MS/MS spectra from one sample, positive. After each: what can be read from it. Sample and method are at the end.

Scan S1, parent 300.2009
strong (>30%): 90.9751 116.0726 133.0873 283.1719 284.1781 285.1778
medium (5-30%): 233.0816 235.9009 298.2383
Best ion formula, uncertain: C12H30NO7+. A better scan would help confirm this. RT 561 s.

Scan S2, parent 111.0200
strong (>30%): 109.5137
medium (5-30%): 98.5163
Best ion formula, uncertain: C2H8O3P+. A better scan would help confirm this. RT 568 s.

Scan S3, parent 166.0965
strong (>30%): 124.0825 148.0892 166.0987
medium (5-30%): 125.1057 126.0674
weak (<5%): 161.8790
Best ion formula, uncertain: C8H12N3O+. A better scan would help confirm this. RT 574 s.

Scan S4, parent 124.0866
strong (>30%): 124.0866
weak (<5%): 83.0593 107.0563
Ion formula C6H10N3+; adduct and structure open. A better scan would help confirm this. RT 581 s.
Annotated peaks: 83.0593 = C4H7N2+ (C2H3N lost) | 124.0866 = precursor

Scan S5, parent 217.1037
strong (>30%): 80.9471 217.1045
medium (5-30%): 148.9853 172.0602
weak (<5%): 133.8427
Reads as inorganic or metal-containing ion. A better scan would help confirm this. RT 591 s.

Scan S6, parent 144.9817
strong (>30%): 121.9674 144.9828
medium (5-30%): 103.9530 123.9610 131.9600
Reads as inorganic or metal-containing ion. RT 591 s.

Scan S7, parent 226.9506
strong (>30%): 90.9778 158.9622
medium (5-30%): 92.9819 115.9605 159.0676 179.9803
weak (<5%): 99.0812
Probably not a sample metabolite as such: salt cluster ion, C3HO4F3Na3+. A better scan would help confirm this. RT 592 s.

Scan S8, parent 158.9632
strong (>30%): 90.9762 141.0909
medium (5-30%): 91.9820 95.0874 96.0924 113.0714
Reads as inorganic or metal-containing ion. RT 593 s.

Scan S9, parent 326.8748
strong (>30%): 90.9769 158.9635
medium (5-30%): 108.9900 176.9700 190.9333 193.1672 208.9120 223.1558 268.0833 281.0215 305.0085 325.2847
Probably not a sample metabolite as such: salt cluster ion, C2H4O4Cl2F3Na3K+. A better scan would help confirm this. RT 593 s.

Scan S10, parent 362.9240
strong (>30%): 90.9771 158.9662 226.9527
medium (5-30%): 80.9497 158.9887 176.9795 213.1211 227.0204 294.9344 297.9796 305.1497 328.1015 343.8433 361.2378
Reads as inorganic or metal-containing ion. RT 594 s.

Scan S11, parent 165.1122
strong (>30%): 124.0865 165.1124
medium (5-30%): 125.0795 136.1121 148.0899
Ion formula C8H13N4+; adduct and structure open. A better scan would help confirm this. RT 595 s.

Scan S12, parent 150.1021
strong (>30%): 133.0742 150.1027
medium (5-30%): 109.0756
Ion formula C8H12N3+; adduct and structure open. A better scan would help confirm this. RT 595 s.

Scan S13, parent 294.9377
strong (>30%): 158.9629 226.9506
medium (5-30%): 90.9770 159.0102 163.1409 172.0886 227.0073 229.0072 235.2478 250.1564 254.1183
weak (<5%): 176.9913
Reads as inorganic or metal-containing ion. RT 595 s.

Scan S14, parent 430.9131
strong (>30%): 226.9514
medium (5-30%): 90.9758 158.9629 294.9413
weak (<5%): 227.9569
Reads as inorganic or metal-containing ion. RT 596 s.

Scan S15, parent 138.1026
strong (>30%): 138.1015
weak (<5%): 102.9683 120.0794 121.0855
Best ion formula, uncertain: C7H12N3+. RT 597 s.

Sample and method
Sample origin: Homo sapiens
Acquired on: maXis
Method: C18 reverse phase, ESI positive, maXis
Material: facial skin swab
Clinical group: healthy
Extract: ethanol-water 1:1
Study: Shiseido skin samples
Tags: skin, beauty products
